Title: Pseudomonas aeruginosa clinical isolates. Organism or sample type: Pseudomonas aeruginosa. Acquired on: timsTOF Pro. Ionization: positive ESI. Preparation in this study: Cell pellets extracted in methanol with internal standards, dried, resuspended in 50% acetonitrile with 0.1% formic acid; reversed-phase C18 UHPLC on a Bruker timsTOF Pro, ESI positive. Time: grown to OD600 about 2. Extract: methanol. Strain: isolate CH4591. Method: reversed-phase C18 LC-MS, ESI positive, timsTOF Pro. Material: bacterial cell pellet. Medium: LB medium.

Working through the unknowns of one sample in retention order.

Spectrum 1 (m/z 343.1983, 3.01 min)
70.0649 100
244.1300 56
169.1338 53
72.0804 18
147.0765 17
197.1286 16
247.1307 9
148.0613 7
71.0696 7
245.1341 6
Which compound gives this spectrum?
Tentatively Val-Pro-Gln, CC(C)C(N)C(=O)N1CCCC1C(=O)NC(CCC(N)=O)C(=O)O or a related isomer (C15H26N4O5, [M+H]+). Likely class: Carboxylic acids and derivatives. (p = 0.58).
Chance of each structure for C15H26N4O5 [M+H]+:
- Val-Pro-Gln, CC(C)C(N)C(=O)N1CCCC1C(=O)NC(CCC(N)=O)C(=O)O, p=0.58
- something else, p=0.42
Annotated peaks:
- 70.0649: C4H8N+
- 72.0804: C4H10N+
- 147.0765: C5H11N2O3+
- 148.0613: C5H10NO4+
- 169.1338: C9H17N2O+
- 197.1286: C10H17N2O2+
- 244.1300: C10H18N3O4+ (C5H9NO lost)

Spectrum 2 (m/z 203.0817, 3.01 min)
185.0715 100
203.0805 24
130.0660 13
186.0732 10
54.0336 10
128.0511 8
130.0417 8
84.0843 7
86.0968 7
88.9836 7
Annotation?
[M+H]+ of C11H10N2O2; best candidate, uncertain: Vasicinone, O=c1c2ccccc2nc2n1CCC2O. Likely class: Diazanaphthalenes. (p = 0.58).
Chance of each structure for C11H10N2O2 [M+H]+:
- Vasicinone, O=c1c2ccccc2nc2n1CCC2O, p=0.58
- something else, p=0.42
Annotated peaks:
- 54.0336: C3H4N+
- 130.0660: C9H8N+ (C2H3NO2 lost)
- 185.0715: C11H9N2O+ (H2O lost)
- 203.0805: C11H11N2O2+ (precursor)

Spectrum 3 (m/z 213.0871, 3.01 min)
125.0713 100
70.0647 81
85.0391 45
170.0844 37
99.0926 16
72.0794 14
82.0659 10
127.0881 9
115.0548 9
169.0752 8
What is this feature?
Likely formula C9H12N2O4 ([M+H]+, ion C9H13N2O4+). (p = 0.72).
Annotated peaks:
- 70.0647: C4H8N+
- 82.0659: C5H8N+
- 85.0391: C3H5N2O+
- 99.0926: C5H11N2+
- 125.0713: C6H9N2O+ (C3H4O3 lost)

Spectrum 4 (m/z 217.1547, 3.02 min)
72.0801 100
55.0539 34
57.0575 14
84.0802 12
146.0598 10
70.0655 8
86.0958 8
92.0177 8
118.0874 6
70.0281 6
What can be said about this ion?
Likely formula C10H20N2O3 ([M+H]+, ion C10H21N2O3+). Likely class: Carboxylic acids and derivatives. This scan alone may not settle the call. (p = 0.89).
Chance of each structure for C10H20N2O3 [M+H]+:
- Valylvaline, CC(C)C(N)C(=O)NC(C(=O)O)C(C)C, p=0.22
- something else, p=0.78
Annotated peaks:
- 55.0539: C4H7+
- 70.0281: C3H4NO+
- 70.0655: C4H8N+
- 72.0801: C4H10N+
- 84.0802: C5H10N+
- 86.0958: C5H12N+
- 118.0874: C5H12NO2+ (C5H9NO lost)

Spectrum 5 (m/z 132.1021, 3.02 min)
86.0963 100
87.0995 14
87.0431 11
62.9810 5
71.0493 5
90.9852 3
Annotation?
Likely Isoleucine, CCC(C)C(N)C(=O)O or a close isomer (C6H13NO2, [M+H]+). Likely class: Carboxylic acids and derivatives. This scan alone may not settle the call. (p = 0.78).
Chance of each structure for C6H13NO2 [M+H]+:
- Isoleucine, CCC(C)C(N)C(=O)O, p=0.78
- something else, p=0.22
Annotated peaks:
- 71.0493: C4H7O+ (C2H7NO lost)
- 86.0963: C5H12N+ (CH2O2 lost)

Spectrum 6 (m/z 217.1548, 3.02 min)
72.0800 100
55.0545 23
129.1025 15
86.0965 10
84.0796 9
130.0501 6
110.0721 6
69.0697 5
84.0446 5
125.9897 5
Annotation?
Likely formula C10H20N2O3 ([M+H]+, ion C10H21N2O3+). Likely class: Carboxylic acids and derivatives. This scan alone may not settle the call. (p = 0.93).
Chance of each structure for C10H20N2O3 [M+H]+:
- Valylvaline, CC(C)C(N)C(=O)NC(C(=O)O)C(C)C, p=0.16
- 2-(2-aminopentanoylamino)-3-methylbutanoic acid, CCCC(N)C(=O)NC(C(=O)O)C(C)C, p=0.03
- something else, p=0.81
Annotated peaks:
- 55.0545: C4H7+
- 69.0697: C5H9+
- 72.0800: C4H10N+
- 84.0446: C4H6NO+
- 86.0965: C5H12N+
- 129.1025: C6H13N2O+ (C4H8O2 lost)
- 130.0501: C5H8NO3+ (C5H13N lost)

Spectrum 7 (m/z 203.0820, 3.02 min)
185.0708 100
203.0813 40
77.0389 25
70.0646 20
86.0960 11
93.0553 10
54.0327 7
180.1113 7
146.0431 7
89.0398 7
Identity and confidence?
[M+H]+ of C11H10N2O2; best candidate, uncertain: Vasicinone, O=c1c2ccccc2nc2n1CCC2O. (p = 0.58).
Chance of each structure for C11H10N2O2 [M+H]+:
- Vasicinone, O=c1c2ccccc2nc2n1CCC2O, p=0.58
- something else, p=0.42
Annotated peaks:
- 77.0389: C6H5+
- 185.0708: C11H9N2O+ (H2O lost)
- 203.0813: C11H11N2O2+ (precursor)

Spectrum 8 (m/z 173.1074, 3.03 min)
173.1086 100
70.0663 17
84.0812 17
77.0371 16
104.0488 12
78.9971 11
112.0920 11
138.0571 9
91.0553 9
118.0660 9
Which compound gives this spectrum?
Ion formula probably C11H13N2+.

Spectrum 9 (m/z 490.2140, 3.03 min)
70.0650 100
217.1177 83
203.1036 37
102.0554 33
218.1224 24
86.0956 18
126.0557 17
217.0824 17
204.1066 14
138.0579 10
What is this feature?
Likely formula C19H31N5O10 ([M+H]+, ion C19H32N5O10+). Likely class: Polypeptides. This scan alone may not settle the call. (p = 0.90).
Annotated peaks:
- 70.0650: C4H8N+
- 86.0956: C5H12N+
- 102.0554: C4H8NO2+
- 126.0557: C6H8NO2+
- 203.1036: C8H15N2O4+
- 217.0824: C8H13N2O5+

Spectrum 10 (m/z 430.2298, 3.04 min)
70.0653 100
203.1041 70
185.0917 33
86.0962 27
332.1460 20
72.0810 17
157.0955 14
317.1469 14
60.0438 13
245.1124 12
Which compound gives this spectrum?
Likely formula C18H31N5O7 ([M+H]+, ion C18H32N5O7+). (p = 0.88).
Annotated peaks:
- 60.0438: C2H6NO+
- 70.0653: C4H8N+
- 72.0810: C4H10N+
- 86.0962: C5H12N+
- 185.0917: C8H13N2O3+
- 245.1124: C8H15N5O4+•
- 317.1469: C12H21N4O6+
- 332.1460: C13H22N3O7+ (C5H10N2 lost)

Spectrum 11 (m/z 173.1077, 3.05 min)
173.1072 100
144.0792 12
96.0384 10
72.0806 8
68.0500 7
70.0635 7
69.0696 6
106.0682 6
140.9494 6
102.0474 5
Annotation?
Ion formula probably C11H13N2+. This scan alone may not settle the call.

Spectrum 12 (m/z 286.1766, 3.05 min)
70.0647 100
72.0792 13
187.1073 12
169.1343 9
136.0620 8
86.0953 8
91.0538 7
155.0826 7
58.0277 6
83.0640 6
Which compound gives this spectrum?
Likely formula C13H23N3O4 ([M+H]+, ion C13H24N3O4+). (p = 0.84).
Chance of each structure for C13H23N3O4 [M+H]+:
- Pro-Val-Ala, CC(NC(=O)C(NC(=O)C1CCCN1)C(C)C)C(=O)O, p=0.14
- Pro-Gly-Ile, CCC(C)C(NC(=O)CNC(=O)C1CCCN1)C(=O)O, p=0.11
- CCCC(NC(=O)C1CCCN1)C(=O)NC(C)C(=O)O (in silico), p=0.03
- something else, p=0.72
Annotated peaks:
- 70.0647: C4H8N+
- 91.0538: C7H7+
- 155.0826: C7H11N2O2+
- 169.1343: C9H17N2O+
- 187.1073: C8H15N2O3+ (C5H9NO lost)

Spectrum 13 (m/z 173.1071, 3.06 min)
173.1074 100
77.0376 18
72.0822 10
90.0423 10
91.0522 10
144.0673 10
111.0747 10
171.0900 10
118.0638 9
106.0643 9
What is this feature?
Ion formula probably C11H13N2+.

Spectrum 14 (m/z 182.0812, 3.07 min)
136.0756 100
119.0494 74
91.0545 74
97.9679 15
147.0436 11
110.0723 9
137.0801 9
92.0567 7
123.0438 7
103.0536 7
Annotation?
[M+H]+ of C9H11NO3; best candidate, uncertain: Tyrosine, NC(Cc1ccc(O)cc1)C(=O)O. (p = 0.52).
Chance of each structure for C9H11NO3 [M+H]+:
- Tyrosine, NC(Cc1ccc(O)cc1)C(=O)O, p=0.52
- o-Tyrosine, NC(Cc1ccccc1O)C(=O)O, p=0.27
- something else, p=0.21
Annotated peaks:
- 91.0545: C7H7+ (C2H5NO3 lost)
- 103.0536: C8H7+ (CH5NO3 lost)
- 119.0494: C8H7O+ (CH5NO2 lost)
- 123.0438: C7H7O2+ (C2H5NO lost)
- 136.0756: C8H10NO+ (CH2O2 lost)
- 147.0436: C9H7O2+ (H2O + NH3 lost)

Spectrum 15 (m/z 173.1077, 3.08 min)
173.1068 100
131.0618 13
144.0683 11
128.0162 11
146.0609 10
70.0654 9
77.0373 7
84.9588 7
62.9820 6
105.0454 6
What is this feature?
Composition C11H13N2+; not identified further. This scan alone may not settle the call.

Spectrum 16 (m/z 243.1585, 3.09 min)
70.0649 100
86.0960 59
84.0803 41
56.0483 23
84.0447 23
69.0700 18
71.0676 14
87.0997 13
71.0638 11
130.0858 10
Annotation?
By mass alone: 86.0960 C5H12N+, 84.0803 C5H10N+, 70.0649 C4H8N+, 69.0700 C5H9+. Possible markers: 86.0960 (leucine or isoleucine immonium), 84.0803 (lysine or pipecolate immonium), 70.0649 (proline immonium).

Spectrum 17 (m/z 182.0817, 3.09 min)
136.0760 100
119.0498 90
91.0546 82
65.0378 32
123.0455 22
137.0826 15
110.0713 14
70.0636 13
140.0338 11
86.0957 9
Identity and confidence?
Likely Tyrosine, NC(Cc1ccc(O)cc1)C(=O)O (C9H11NO3, [M+H]+). This scan alone may not settle the call. (p = 0.84).
Chance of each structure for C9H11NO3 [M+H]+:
- Tyrosine, NC(Cc1ccc(O)cc1)C(=O)O, p=0.84
- something else, p=0.16
Annotated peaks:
- 65.0378: C5H5+
- 91.0546: C7H7+ benzyl/tropylium
- 119.0498: C8H7O+ (CH5NO2 lost)
- 136.0760: C8H10NO+ tyrosine immonium
- 140.0338: C6H6NO3+ (C3H6 lost)

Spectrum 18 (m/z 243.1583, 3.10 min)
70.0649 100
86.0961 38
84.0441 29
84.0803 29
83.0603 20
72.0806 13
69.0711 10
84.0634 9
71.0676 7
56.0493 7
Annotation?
By mass alone: 86.0961 C5H12N+, 84.0803 C5H10N+, 83.0603 C4H7N2+, 72.0806 C4H10N+, 70.0649 C4H8N+, 56.0493 C3H6N+. Possible markers: 86.0961 (leucine or isoleucine immonium), 84.0803 (lysine or pipecolate immonium), 70.0649 (proline immonium).

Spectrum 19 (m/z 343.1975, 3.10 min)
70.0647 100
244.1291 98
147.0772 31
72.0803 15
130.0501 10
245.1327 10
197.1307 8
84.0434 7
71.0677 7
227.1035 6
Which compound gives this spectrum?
Tentatively Val-Pro-Gln, CC(C)C(N)C(=O)N1CCCC1C(=O)NC(CCC(N)=O)C(=O)O or a related isomer (C15H26N4O5, [M+H]+). (p = 0.59).
Chance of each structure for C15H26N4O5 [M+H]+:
- Val-Pro-Gln, CC(C)C(N)C(=O)N1CCCC1C(=O)NC(CCC(N)=O)C(=O)O, p=0.59
- something else, p=0.41
Annotated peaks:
- 70.0647: C4H8N+
- 72.0803: C4H10N+
- 130.0501: C5H8NO3+
- 147.0772: C5H11N2O3+
- 227.1035: C10H15N2O4+
- 244.1291: C10H18N3O4+ (C5H9NO lost)

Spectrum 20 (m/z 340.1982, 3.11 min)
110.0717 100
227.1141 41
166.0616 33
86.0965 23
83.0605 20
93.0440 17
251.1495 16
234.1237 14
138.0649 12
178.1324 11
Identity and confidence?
Tentatively CCC(C)C(N)C(=O)NC(Cc1cnc[nH]1)C(=O)NC(C)C(=O)O or a related isomer (C15H25N5O4, [M+H]+). Likely class: Polypeptides. (p = 0.52).
Chance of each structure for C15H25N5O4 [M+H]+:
- CCC(C)C(N)C(=O)NC(Cc1cnc[nH]1)C(=O)NC(C)C(=O)O, p=0.46
- CC(C)CC(N)C(=O)NC(Cc1cnc[nH]1)C(=O)NC(C)C(=O)O, p=0.04
- something else, p=0.50
Annotated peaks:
- 83.0605: C4H7N2+
- 86.0965: C5H12N+
- 93.0440: C5H5N2+
- 110.0717: C5H8N3+
- 166.0616: C7H8N3O2+
- 227.1141: C9H15N4O3+
- 234.1237: C12H16N3O2+

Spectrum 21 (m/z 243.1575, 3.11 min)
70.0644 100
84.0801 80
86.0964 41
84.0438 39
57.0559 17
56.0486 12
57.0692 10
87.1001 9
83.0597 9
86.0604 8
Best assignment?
By mass alone: 86.0964 C5H12N+. Possible markers: 86.0964 (leucine or isoleucine immonium).

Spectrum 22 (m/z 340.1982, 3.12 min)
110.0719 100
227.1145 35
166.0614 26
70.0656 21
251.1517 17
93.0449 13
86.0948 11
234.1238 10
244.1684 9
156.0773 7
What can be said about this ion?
Tentatively CCC(C)C(N)C(=O)NC(Cc1cnc[nH]1)C(=O)NC(C)C(=O)O or a related isomer (C15H25N5O4, [M+H]+). Likely class: Polypeptides. (p = 0.52).
Chance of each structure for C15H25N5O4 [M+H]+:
- CCC(C)C(N)C(=O)NC(Cc1cnc[nH]1)C(=O)NC(C)C(=O)O, p=0.46
- CC(C)CC(N)C(=O)NC(Cc1cnc[nH]1)C(=O)NC(C)C(=O)O, p=0.04
- something else, p=0.50
Annotated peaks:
- 70.0656: C4H8N+
- 93.0449: C5H5N2+
- 110.0719: C5H8N3+
- 156.0773: C6H10N3O2+
- 166.0614: C7H8N3O2+
- 227.1145: C9H15N4O3+
- 234.1238: C12H16N3O2+

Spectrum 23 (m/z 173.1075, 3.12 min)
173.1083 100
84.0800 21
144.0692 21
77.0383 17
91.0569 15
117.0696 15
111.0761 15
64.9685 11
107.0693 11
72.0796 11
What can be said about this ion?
Ion formula probably C11H13N2+.

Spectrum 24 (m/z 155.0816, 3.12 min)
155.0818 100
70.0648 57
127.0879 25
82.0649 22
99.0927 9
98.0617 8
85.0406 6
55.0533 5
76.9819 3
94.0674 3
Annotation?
Likely Cyclo-prolylglycine, O=C1NCC(=O)N2CCCC12 or a close isomer (C7H10N2O2, [M+H]+). This scan alone may not settle the call. (p = 0.84).
Chance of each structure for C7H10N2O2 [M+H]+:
- Cyclo-prolylglycine, O=C1NCC(=O)N2CCCC12, p=0.84
- something else, p=0.16
Annotated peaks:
- 70.0648: C4H8N+ (C3H3NO2 lost)
- 82.0649: C5H8N+ (C2H3NO2 lost)
- 85.0406: C3H5N2O+ (C4H6O lost)
- 99.0927: C5H11N2+ (C2O2 lost)
- 155.0818: C7H11N2O2+ (precursor)

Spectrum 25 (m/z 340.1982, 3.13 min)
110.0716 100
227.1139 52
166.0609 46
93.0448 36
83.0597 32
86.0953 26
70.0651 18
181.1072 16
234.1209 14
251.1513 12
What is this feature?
Tentatively CCC(C)C(N)C(=O)NC(Cc1cnc[nH]1)C(=O)NC(C)C(=O)O or a related isomer (C15H25N5O4, [M+H]+). (p = 0.52).
Chance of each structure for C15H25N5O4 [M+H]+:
- CCC(C)C(N)C(=O)NC(Cc1cnc[nH]1)C(=O)NC(C)C(=O)O, p=0.46
- CC(C)CC(N)C(=O)NC(Cc1cnc[nH]1)C(=O)NC(C)C(=O)O, p=0.04
- something else, p=0.50
Annotated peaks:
- 70.0651: C4H8N+
- 83.0597: C4H7N2+
- 93.0448: C5H5N2+
- 110.0716: C5H8N3+
- 166.0609: C7H8N3O2+
- 227.1139: C9H15N4O3+
- 234.1209: C7H16N5O4+
- 251.1513: C12H19N4O2+ (C3H7NO2 lost)

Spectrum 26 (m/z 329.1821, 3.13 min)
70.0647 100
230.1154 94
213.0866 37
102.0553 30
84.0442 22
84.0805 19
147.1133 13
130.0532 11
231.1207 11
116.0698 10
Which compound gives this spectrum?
Ion formula probably C14H25N4O5+. (p = 0.59).
Chance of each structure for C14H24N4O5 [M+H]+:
- CC(C)C(N)C(=O)N1CCCC1C(=O)NCC(=O)NCC(=O)O, p=0.15
- Val-Asn-Pro, CC(C)C(N)C(=O)NC(CC(N)=O)C(=O)N1CCCC1C(=O)O, p=0.11
- CC(C)C(N)C(=O)NCC(=O)N1CCCC1C(=O)NCC(=O)O, p=0.07
- Val-Pro-Asn, CC(C)C(N)C(=O)N1CCCC1C(=O)NC(CC(N)=O)C(=O)O, p=0.07
- something else, p=0.60
Annotated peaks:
- 70.0647: C4H8N+
- 84.0442: C4H6NO+
- 84.0805: C5H10N+
- 102.0553: C4H8NO2+
- 130.0532: C8H6N2+•
- 147.1133: C6H15N2O2+
- 213.0866: C9H13N2O4+

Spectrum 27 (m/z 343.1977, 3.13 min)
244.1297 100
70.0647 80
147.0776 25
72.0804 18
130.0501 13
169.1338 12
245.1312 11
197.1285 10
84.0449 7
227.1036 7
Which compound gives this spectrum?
Tentatively Val-Pro-Gln, CC(C)C(N)C(=O)N1CCCC1C(=O)NC(CCC(N)=O)C(=O)O or a related isomer (C15H26N4O5, [M+H]+). Likely class: Carboxylic acids and derivatives. (p = 0.59).
Chance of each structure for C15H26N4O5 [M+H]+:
- Val-Pro-Gln, CC(C)C(N)C(=O)N1CCCC1C(=O)NC(CCC(N)=O)C(=O)O, p=0.59
- something else, p=0.41
Annotated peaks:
- 70.0647: C4H8N+
- 72.0804: C4H10N+
- 84.0449: C4H6NO+
- 130.0501: C5H8NO3+
- 147.0776: C5H11N2O3+
- 169.1338: C9H17N2O+
- 197.1285: C10H17N2O2+
- 227.1036: C10H15N2O4+
- 244.1297: C10H18N3O4+ (C5H9NO lost)

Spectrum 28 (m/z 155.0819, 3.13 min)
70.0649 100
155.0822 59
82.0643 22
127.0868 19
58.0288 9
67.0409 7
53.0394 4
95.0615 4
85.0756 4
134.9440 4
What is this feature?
Likely Cyclo-prolylglycine, O=C1NCC(=O)N2CCCC12 or a close isomer (C7H10N2O2, [M+H]+). This scan alone may not settle the call. (p = 0.86).
Chance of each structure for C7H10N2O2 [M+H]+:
- Cyclo-prolylglycine, O=C1NCC(=O)N2CCCC12, p=0.86
- something else, p=0.14
Annotated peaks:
- 53.0394: C4H5+
- 58.0288: C2H4NO+ (C5H7NO lost)
- 70.0649: C4H8N+ (C3H3NO2 lost)
- 82.0643: C5H8N+ (C2H3NO2 lost)
- 85.0756: C4H9N2+ (C3H2O2 lost)
- 95.0615: C5H7N2+ (C2H4O2 lost)
- 127.0868: C6H11N2O+ (CO lost)
- 155.0822: C7H11N2O2+ (precursor)

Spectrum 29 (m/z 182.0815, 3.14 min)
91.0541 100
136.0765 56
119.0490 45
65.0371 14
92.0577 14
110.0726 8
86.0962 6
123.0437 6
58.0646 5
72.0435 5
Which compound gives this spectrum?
[M+H]+ of C9H11NO3; best candidate, uncertain: Tyrosine, NC(Cc1ccc(O)cc1)C(=O)O. Likely class: Carboxylic acids and derivatives. (p = 0.52).
Chance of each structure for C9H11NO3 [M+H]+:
- Tyrosine, NC(Cc1ccc(O)cc1)C(=O)O, p=0.52
- o-Tyrosine, NC(Cc1ccccc1O)C(=O)O, p=0.27
- something else, p=0.21
Annotated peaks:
- 58.0646: C3H8N+
- 91.0541: C7H7+ (C2H5NO3 lost)
- 119.0490: C8H7O+ (CH5NO2 lost)
- 123.0437: C7H7O2+ (C2H5NO lost)
- 136.0765: C8H10NO+ (CH2O2 lost)

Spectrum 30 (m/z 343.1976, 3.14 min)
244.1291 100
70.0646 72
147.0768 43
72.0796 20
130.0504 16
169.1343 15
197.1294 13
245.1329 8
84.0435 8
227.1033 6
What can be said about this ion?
Tentatively Val-Pro-Gln, CC(C)C(N)C(=O)N1CCCC1C(=O)NC(CCC(N)=O)C(=O)O or a related isomer (C15H26N4O5, [M+H]+). Likely class: Carboxylic acids and derivatives. (p = 0.59).
Chance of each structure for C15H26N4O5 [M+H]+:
- Val-Pro-Gln, CC(C)C(N)C(=O)N1CCCC1C(=O)NC(CCC(N)=O)C(=O)O, p=0.59
- something else, p=0.41
Annotated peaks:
- 70.0646: C4H8N+
- 130.0504: C5H8NO3+
- 147.0768: C5H11N2O3+
- 169.1343: C9H17N2O+
- 197.1294: C10H17N2O2+
- 227.1033: C10H15N2O4+
- 244.1291: C10H18N3O4+ (C5H9NO lost)
